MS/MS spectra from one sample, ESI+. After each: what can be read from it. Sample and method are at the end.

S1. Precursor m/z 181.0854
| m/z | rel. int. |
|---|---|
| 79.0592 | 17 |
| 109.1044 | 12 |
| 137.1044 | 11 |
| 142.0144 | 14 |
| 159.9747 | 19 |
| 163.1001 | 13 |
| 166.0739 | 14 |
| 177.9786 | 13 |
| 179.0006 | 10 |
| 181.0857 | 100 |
Tentative composition C10H13O3+. A better scan would help confirm this. Observed at 2.8 min.

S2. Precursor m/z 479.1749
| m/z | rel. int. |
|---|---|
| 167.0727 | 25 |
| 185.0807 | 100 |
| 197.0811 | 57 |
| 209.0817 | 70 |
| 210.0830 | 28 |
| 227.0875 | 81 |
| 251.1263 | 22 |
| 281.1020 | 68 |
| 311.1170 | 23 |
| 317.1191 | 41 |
[M+H]+ of C20H30O13; probably Kelampayoside A, COc1cc(OC2OC(COC3OCC(O)(CO)C3O)C(O)C(O)C2O)cc(OC)c1OC or a near isomer. Confidence 0.85. Observed at 2.3 min.
Annotated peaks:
  185.0807: C9H13O4+
  197.0811: C10H13O4+
  209.0817: C11H13O4+
  227.0875: C18H11+
  251.1263: C14H19O4+
  281.1020: C14H17O6+
Chance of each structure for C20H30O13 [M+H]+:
  23% Kelampayoside A, COc1cc(OC2OC(COC3OCC(O)(CO)C3O)C(O)C(O)C2O)cc(OC)c1OC
  3% COc1cc(OC2OC(COC3OCC(O)C(O)C3O)C(O)C(O)C2O)cc(OC)c1OC
  74% none of these

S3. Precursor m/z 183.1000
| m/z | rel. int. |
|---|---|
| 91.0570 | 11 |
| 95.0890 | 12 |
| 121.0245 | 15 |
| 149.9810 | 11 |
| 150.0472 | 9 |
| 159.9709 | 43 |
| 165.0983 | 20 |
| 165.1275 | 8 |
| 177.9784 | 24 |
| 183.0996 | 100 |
Tentative composition C10H15O3+. A better scan would help confirm this. Observed at 2.5 min.

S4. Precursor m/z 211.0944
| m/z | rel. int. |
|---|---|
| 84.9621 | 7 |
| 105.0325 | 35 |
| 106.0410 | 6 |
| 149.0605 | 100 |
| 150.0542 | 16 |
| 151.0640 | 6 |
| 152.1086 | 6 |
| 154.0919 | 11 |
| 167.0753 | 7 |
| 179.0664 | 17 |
[M+H]+ of C11H14O4, probably 2-(2-Hydroxyethoxy)ethyl benzoate, O=C(OCCOCCO)c1ccccc1. Class: Benzene and substituted derivatives. A better scan would help confirm this. Confidence 0.77. Observed at 2.6 min.
Annotated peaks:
  105.0325: C7H5O+ benzoyl
  149.0605: C9H9O2+ (piece *CCOC(=O)c1ccccc1)
Chance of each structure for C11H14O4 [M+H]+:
  77% 2-(2-Hydroxyethoxy)ethyl benzoate, O=C(OCCOCCO)c1ccccc1
  23% none of these

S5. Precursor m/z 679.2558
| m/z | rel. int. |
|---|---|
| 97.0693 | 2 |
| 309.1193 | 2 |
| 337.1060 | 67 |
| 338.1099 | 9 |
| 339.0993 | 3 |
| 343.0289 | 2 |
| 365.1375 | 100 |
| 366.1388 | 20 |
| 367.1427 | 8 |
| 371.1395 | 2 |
Formula candidates: C33H43O15+ 0.34. Observed at 2.4 min.

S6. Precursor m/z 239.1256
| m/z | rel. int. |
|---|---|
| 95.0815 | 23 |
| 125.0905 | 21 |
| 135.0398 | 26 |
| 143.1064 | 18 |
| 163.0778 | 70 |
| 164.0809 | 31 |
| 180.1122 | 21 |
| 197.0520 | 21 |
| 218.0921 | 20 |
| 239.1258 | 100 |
Ion formula C13H19O4+; adduct and structure open. A better scan would help confirm this. Much of the strong signal is not assigned to this ion. Observed at 2.8 min.

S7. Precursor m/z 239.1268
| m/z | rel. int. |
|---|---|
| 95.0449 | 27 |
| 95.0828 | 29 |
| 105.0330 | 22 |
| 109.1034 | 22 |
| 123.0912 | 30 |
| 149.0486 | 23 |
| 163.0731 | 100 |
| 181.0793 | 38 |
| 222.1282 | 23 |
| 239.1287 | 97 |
Ion formula C13H19O4+; adduct and structure open. A better scan would help confirm this. Much of the strong signal is not assigned to this ion. Observed at 2.3 min.

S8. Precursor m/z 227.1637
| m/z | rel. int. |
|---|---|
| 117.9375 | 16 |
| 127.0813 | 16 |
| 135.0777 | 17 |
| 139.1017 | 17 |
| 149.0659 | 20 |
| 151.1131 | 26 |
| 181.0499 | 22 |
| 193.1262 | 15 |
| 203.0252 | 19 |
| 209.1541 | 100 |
Tentative composition C13H23O3+. Much of the strong signal is not assigned to this ion. Observed at 2.8 min.

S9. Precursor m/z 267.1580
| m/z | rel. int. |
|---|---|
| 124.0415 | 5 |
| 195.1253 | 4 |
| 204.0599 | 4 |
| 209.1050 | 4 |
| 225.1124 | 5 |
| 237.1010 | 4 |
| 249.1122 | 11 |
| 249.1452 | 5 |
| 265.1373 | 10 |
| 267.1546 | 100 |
Tentative composition C13H24NaO4+. A better scan would help confirm this. Observed at 2.8 min.

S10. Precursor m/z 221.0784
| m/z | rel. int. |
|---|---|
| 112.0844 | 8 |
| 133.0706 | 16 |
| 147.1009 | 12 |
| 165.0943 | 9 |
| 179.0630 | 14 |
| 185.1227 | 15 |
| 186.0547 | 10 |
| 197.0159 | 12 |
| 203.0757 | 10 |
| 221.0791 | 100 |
Tentative composition C10H14NaO4+. This ion alone may not settle the call. Observed at 2.2 min.

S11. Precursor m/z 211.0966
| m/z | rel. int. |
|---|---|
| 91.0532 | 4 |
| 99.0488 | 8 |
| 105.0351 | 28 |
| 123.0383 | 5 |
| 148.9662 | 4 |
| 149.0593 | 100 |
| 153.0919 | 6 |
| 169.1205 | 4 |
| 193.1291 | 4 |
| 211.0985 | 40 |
[M+H]+ of C11H14O4; a weak lead is 2-(2-Hydroxyethoxy)ethyl benzoate, O=C(OCCOCCO)c1ccccc1 or something close to it. Class: Benzene and substituted derivatives. Confidence 0.51. Observed at 2.4 min.
Annotated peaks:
  91.0532: C7H7+
  105.0351: C7H5O+
  149.0593: C9H9O2+ (loss of C2H6O2)
  153.0919: C9H13O2+ (loss of C2H2O2)
  211.0985: precursor
Chance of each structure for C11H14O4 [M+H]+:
  46% 2-(2-Hydroxyethoxy)ethyl benzoate, O=C(OCCOCCO)c1ccccc1
  54% none of these

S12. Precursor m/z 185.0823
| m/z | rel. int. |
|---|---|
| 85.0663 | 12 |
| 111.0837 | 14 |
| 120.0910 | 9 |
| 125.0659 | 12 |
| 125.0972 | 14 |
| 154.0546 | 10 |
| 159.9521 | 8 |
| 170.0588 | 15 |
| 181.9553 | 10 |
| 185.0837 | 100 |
Losses from the precursor: C2H2O3 to 111.0837. Low-mass fragments fit 85.0663 C5H9O+. Observed at 2.2 min.

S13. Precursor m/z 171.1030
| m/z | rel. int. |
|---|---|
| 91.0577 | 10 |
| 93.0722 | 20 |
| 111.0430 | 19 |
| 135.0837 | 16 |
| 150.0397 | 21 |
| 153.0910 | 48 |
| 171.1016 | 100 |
Tentative composition C9H15O3+. A better scan would help confirm this. Confidence 0.71. Observed at 2.4 min.
Annotated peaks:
  111.0430: C6H7O2+ (loss of C3H8O)
  153.0910: C9H13O2+ (loss of H2O)
  171.1016: precursor

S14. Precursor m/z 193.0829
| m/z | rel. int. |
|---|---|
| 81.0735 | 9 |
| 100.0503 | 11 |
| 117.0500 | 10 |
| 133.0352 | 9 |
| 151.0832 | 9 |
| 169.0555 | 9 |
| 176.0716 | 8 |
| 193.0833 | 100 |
Tentative composition C9H14NaO3+. This ion alone may not settle the call. Observed at 2.5 min.

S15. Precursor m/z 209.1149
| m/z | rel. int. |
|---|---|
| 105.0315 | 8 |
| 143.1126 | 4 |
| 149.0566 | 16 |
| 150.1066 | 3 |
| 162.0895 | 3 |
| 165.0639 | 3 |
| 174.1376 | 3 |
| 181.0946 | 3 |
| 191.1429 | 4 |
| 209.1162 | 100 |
Tentative composition C12H17O3+. A better scan would help confirm this. Observed at 2.6 min.

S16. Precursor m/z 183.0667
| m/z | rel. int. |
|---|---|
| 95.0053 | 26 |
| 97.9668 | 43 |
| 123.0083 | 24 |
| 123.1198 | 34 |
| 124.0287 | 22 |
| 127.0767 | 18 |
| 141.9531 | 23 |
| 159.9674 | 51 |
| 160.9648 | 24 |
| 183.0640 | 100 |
Tentative composition C9H11O4+. A better scan would help confirm this. Observed at 2.7 min.

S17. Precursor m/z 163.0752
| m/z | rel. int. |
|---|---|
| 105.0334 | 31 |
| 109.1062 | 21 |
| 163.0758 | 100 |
Ion formula C10H11O2+; adduct and structure open. A better scan would help confirm this. Confidence 0.98. Observed at 2.3 min.
Annotated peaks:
  105.0334: C7H5O+ (loss of C3H6O)
  163.0758: precursor
Chance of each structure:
  34% Allyl benzoate, C=CCOC(=O)c1ccccc1 as [M+H]+
  10% Benzoylacetone, CC(=O)CC(=O)c1ccccc1 as [M+H]+
  5% 3-hydroxypropyl benzoate, O=C(OCCCO)c1ccccc1 as [M+H-H2O]+
  51% none of these

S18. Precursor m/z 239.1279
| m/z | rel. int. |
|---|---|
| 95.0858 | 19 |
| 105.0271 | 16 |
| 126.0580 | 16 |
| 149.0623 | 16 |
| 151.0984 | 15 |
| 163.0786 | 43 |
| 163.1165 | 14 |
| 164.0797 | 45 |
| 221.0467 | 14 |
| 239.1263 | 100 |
Tentative composition C13H19O4+. A better scan would help confirm this. Much of the strong signal is not assigned to this ion. Observed at 2.5 min.

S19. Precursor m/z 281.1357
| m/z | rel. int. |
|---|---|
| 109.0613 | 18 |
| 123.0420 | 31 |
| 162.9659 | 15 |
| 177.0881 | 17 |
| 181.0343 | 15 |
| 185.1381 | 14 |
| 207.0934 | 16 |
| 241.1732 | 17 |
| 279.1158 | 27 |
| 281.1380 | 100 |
Tentative composition C15H21O5+. A better scan would help confirm this. Much of the strong signal is not assigned to this ion. Observed at 2.8 min.

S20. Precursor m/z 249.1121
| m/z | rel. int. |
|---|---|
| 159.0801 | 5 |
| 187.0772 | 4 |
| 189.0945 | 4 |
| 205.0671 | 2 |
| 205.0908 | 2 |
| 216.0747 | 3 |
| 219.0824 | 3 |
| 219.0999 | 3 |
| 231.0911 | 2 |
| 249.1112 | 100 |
Tentative composition C14H17O4+. Observed at 2.7 min.

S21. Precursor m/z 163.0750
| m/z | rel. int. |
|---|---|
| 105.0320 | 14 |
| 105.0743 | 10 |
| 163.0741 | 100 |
Ion formula C10H11O2+; adduct and structure open. A better scan would help confirm this. Confidence 0.98. Observed at 2.3 min.
Annotated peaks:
  105.0320: C7H5O+ (loss of C3H6O)
  163.0741: precursor
Chance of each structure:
  34% Allyl benzoate, C=CCOC(=O)c1ccccc1 as [M+H]+
  10% Benzoylacetone, CC(=O)CC(=O)c1ccccc1 as [M+H]+
  5% 3-hydroxypropyl benzoate, O=C(OCCCO)c1ccccc1 as [M+H-H2O]+
  51% none of these

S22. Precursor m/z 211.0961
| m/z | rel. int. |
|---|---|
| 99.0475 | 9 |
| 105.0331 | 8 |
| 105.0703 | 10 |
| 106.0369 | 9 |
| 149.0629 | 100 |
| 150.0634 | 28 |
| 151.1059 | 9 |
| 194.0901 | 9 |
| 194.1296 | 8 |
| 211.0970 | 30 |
Ion formula C11H15O4+; adduct and structure open. A better scan would help confirm this. Much of the strong signal is not assigned to this ion. Observed at 2.5 min.

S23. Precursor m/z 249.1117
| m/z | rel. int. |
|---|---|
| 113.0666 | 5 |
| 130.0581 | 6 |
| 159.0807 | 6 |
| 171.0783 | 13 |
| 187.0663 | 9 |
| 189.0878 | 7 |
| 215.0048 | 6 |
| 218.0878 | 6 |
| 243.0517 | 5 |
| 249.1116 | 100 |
Tentative composition C14H17O4+. A better scan would help confirm this. Observed at 2.7 min.

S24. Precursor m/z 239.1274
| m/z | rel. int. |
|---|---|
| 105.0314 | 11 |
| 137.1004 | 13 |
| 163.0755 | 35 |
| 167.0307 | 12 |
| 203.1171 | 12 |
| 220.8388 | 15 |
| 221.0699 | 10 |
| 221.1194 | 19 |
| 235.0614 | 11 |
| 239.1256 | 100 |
Ion formula C13H19O4+; adduct and structure open. A better scan would help confirm this. Observed at 2.7 min.

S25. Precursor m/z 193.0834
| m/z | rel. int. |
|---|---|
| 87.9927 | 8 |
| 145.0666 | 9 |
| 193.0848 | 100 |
Tentative composition C9H14NaO3+. This ion alone may not settle the call. Observed at 2.4 min.

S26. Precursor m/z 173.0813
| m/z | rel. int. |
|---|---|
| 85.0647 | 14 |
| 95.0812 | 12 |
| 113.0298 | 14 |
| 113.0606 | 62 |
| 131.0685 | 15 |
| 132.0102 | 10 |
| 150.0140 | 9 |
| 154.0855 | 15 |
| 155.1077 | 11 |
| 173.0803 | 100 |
Tentative composition C8H13O4+. Confidence 0.68. Observed at 2.5 min.
Annotated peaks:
  85.0647: C5H9O+ (loss of C3H4O3)
  113.0606: C6H9O2+ (loss of C2H4O2)
  131.0685: C6H11O3+ (loss of C2H2O)
  173.0803: precursor
Chance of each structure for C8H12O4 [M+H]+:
  4% (3,4-dimethyl-2-oxooxolan-3-yl) acetate, CC(=O)OC1(C)C(=O)OCC1C
  4% Methacrolein diacetate, C=C(C)C(OC(C)=O)OC(C)=O
  3% [(1S,5R)-6,8-dioxabicyclo[3.2.1]octan-4-yl] acetate, CC(=O)OC1CCC2COC1O2
  89% none of these

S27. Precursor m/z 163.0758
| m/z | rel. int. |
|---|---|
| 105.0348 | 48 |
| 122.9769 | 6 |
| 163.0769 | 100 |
Ion formula C10H11O2+; adduct and structure open. A better scan would help confirm this. Confidence 0.96. Observed at 2.7 min.
Annotated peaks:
  105.0348: C7H5O+ (loss of C3H6O)
  163.0769: precursor
Chance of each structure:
  27% Benzoylacetone, CC(=O)CC(=O)c1ccccc1 as [M+H]+
  18% Allyl benzoate, C=CCOC(=O)c1ccccc1 as [M+H]+
  5% 3-hydroxypropyl benzoate, O=C(OCCCO)c1ccccc1 as [M+H-H2O]+
  50% none of these

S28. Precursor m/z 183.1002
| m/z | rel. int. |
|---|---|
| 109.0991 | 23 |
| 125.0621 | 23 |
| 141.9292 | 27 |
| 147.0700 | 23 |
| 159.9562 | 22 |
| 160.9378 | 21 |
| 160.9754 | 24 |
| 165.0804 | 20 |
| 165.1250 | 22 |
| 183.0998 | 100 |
Tentative composition C10H15O3+. A better scan would help confirm this. Much of the strong signal is not assigned to this ion. Observed at 2.5 min.

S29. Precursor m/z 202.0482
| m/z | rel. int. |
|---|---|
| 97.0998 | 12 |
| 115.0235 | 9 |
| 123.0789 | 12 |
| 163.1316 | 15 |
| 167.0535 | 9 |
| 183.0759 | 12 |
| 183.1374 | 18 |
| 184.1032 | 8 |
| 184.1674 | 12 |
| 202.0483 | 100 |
Unknown. Observed at 2.5 min.

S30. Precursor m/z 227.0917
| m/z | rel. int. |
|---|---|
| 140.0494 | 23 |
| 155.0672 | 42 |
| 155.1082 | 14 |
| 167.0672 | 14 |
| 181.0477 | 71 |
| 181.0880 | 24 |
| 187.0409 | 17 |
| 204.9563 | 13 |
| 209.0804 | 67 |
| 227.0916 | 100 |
Tentative composition C11H15O5+. Observed at 2.4 min.

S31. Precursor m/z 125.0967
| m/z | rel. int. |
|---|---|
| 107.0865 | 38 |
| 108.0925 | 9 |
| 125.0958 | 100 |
Ion C8H13O+, likely [M+H]+ of C8H12O; structure open. A better scan would help confirm this. Confidence 0.74. Observed at 2.5 min.
Annotated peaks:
  107.0865: C8H11+ (loss of H2O)
  125.0958: precursor
Chance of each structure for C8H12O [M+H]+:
  15% 3,6-dimethylcyclohex-3-en-1-one, CC1=CCC(C)C(=O)C1
  14% 6-Methyl-3,5-heptadien-2-one, CC(=O)C=CC=C(C)C
  4% 4,6-dimethylcyclohex-3-en-1-one, CC1=CCC(=O)C(C)C1
  3% 3,5,5-trimethyl-2-cyclopenten-1-one, CC1=CC(=O)C(C)(C)C1
  64% none of these

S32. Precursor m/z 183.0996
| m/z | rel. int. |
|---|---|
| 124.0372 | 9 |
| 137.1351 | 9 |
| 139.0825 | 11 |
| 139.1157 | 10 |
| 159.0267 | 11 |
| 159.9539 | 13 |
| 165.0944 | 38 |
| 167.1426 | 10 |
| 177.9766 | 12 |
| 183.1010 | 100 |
Tentative composition C10H15O3+. A better scan would help confirm this. Observed at 2.4 min.

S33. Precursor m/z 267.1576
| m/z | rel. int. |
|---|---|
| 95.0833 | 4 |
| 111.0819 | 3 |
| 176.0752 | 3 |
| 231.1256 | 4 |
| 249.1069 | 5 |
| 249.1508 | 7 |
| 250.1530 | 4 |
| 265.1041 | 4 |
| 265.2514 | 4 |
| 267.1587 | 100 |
Tentative composition C15H23O4+. Observed at 2.6 min.

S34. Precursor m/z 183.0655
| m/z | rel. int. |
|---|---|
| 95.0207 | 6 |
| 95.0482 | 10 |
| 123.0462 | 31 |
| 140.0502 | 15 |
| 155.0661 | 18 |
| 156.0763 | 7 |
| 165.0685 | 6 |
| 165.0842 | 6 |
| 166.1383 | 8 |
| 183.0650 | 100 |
Ion formula C9H11O4+; adduct and structure open. A better scan would help confirm this. Observed at 2.6 min.

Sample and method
Source given for the study: environmental samples
Acquired on: maXis
Sample: method: reverse phase C18, positive ESI, maXis II; treatment: cadaver decomposition; material: soil swab near human cadaver; setting: temperate forest facility
Project: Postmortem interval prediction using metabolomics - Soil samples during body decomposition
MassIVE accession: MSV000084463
